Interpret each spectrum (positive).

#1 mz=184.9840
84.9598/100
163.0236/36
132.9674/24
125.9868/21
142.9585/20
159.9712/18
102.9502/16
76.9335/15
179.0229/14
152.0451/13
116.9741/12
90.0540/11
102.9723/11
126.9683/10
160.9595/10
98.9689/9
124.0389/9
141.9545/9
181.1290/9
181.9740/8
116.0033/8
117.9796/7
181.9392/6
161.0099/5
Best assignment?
Reads as inorganic or metal-containing ion. Retention time: 0.8 min.

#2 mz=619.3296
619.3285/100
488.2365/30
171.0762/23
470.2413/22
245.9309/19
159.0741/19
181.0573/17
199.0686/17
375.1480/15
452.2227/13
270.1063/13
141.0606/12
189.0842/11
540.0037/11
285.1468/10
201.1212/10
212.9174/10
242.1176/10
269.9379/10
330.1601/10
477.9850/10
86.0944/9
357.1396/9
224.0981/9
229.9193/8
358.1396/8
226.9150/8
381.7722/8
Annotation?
Fragments with one fitting formula: 171.0762 C7H11N2O3+. Retention time: 2.5 min.

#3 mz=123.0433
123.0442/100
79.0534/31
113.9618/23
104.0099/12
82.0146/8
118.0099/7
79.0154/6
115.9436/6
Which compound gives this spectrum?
Mass differences fit CO2 to 79.0534. Fragments with one fitting formula: 79.0534 C6H7+. Retention time: 2.7 min.

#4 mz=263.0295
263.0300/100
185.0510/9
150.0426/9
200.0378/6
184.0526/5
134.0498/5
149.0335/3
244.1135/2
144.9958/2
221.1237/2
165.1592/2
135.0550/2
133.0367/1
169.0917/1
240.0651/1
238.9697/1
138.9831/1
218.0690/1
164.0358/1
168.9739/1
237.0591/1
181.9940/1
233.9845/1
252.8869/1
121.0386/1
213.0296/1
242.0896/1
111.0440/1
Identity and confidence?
Fragments with one fitting formula: 111.0440 C6H7O2+. Retention time: 3.2 min.

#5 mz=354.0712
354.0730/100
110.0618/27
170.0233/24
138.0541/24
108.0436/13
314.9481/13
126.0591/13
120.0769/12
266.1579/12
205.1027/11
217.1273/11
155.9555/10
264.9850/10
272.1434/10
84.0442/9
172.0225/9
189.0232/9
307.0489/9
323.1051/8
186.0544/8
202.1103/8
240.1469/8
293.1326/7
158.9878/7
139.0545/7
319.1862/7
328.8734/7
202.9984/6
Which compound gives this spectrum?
Fragments with one fitting formula: 138.0541 C7H8NO2+, 108.0436 C6H6NO+, 84.0442 C4H6NO+. Commonly read as 84.0442 (glutamate or glutamine fragment), though other structures fit. Retention time: 3.3 min.

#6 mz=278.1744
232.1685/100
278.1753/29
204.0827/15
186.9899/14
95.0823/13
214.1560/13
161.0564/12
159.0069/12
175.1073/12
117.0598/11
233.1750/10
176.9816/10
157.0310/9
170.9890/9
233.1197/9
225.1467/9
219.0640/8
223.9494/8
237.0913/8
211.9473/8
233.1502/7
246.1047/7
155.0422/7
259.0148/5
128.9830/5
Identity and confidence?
Ion formula probably C16H24NO3+. Retention time: 3.4 min.
Peak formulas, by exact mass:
m/z 225.1467 C13H21O3+
m/z 232.1685 C15H22NO+
m/z 278.1753 C16H24NO3+ (precursor)

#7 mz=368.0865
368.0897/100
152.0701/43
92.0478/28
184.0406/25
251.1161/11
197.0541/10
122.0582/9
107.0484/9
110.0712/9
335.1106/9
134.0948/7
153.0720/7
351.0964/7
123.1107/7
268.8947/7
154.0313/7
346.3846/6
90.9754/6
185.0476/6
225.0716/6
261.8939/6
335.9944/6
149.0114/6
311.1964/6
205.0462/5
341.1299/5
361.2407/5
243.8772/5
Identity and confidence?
Fragments with one fitting formula: 152.0701 C8H10NO2+, 110.0712 C5H8N3+, 107.0484 C7H7O+. Commonly read as 110.0712 (histidine immonium), though other structures fit. Retention time: 3.5 min.

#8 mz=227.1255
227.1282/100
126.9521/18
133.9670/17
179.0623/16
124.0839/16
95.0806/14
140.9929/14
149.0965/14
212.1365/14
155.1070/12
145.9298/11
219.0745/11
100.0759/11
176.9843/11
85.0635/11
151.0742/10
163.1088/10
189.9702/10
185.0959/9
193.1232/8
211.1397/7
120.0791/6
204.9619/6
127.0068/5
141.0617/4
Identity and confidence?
Mass differences fit CH2O2 + H2O to 163.1088. Retention time: 4.2 min.

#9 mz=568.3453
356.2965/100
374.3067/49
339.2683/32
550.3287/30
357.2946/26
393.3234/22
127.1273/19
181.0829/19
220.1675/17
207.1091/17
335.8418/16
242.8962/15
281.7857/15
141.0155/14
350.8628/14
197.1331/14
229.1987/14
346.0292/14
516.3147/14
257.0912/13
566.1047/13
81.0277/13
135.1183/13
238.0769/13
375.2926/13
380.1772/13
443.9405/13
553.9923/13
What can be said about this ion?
Ion formula probably C30H50NO9+. This scan alone may not settle the call. Retention time: 4.9 min.

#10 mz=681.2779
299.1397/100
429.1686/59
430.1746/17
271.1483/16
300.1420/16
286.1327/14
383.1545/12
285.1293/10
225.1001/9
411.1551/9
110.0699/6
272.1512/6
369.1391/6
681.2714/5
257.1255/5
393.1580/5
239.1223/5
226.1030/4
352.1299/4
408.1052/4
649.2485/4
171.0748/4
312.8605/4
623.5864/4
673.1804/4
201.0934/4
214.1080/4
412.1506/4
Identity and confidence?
Candidate ion formulas, none certain: C37H42N2NaO9+, score 0.13. Retention time: 5.0 min.

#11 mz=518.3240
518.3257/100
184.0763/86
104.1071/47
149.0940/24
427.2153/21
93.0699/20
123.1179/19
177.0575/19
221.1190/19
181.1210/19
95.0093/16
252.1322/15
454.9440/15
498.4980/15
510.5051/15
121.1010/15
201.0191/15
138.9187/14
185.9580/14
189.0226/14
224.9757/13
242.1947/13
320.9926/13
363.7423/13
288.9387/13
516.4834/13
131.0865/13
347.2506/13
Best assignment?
Fragments with one fitting formula: 121.1010 C9H13+, 104.1071 C5H14NO+, 93.0699 C7H9+. Commonly read as 104.1071 (choline), though other structures fit. Retention time: 5.2 min.

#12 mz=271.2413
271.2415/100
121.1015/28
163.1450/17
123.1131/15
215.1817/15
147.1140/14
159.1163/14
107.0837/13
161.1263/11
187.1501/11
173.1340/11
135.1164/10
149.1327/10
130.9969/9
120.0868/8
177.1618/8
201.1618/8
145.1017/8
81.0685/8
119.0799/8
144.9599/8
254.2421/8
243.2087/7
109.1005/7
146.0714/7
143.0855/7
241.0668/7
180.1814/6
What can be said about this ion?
Composition C20H31+; not identified further. Retention time: 5.8 min.

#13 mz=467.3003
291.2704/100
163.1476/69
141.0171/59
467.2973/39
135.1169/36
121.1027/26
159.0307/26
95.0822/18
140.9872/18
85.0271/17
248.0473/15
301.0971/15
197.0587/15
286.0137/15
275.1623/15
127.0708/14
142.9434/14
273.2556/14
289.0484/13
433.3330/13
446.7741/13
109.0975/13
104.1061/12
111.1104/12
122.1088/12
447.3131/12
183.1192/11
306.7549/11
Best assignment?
Ion formula probably C26H43O7+. Retention time: 6.2 min.

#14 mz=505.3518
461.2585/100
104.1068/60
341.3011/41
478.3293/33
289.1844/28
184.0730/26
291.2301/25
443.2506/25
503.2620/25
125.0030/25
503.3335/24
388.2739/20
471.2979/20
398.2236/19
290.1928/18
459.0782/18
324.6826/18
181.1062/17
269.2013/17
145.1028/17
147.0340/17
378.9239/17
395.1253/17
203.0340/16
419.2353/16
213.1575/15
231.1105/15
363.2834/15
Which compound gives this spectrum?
Ion formula probably C30H49O6+. Much of the strong signal is not assigned to this ion. Retention time: 8.1 min.

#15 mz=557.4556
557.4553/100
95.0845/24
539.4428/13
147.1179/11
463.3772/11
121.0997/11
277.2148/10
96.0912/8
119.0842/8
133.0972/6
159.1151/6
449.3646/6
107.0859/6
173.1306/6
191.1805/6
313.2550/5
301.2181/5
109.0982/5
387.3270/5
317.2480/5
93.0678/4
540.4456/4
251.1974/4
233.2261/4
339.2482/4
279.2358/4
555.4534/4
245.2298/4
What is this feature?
Composition C36H61O4+; not identified further. Retention time: 10.5 min.

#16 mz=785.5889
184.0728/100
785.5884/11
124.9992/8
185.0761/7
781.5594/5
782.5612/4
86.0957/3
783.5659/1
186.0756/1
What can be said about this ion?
Likely the lipid PC 36:3 (C44H82NO8P, [M+H]+). What was isolated is the M+1 isotope of that ion. Retention time: 12.9 min.

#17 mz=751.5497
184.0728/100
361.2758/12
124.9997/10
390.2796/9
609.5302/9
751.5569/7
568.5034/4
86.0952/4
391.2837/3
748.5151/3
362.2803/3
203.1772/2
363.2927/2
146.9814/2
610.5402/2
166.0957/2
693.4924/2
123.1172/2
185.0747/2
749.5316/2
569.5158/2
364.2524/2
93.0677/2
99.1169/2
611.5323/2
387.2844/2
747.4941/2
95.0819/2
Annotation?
Tentatively palmitoyl monothiophosphatidylcholine, CCCCCCCCCCCCCCCC(=O)OCC(COP(=O)([O-])OCC[N+](C)(C)C)SC(=O)CCCCCCCCCCCCCCC or a related isomer (C40H80NO7PS, [M+H]+). What was isolated is the M+1 isotope of that ion. Retention time: 13.6 min.

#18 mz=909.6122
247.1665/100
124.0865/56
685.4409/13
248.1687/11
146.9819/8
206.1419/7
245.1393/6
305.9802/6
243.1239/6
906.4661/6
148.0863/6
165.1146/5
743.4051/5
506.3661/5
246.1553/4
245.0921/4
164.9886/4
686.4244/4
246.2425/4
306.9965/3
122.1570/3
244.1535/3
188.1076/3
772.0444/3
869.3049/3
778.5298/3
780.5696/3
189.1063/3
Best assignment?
Fragments with one fitting formula: 148.0863 C8H10N3+, 124.0865 C6H10N3+. Retention time: 14.4 min.

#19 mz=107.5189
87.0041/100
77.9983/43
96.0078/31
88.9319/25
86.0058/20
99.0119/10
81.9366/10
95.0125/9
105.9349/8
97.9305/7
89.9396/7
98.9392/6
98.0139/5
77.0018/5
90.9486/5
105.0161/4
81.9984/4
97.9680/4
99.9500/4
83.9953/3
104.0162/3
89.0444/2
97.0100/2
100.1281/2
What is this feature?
Unassigned. Retention time: 15.0 min.

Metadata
Organism: Homo sapiens
MS platform: maXis 4G
Preparation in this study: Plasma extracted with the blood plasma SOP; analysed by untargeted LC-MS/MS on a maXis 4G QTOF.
Clinical group: liver cirrhosis
Material: blood plasma
Data set: Nobel twin study blood plasma
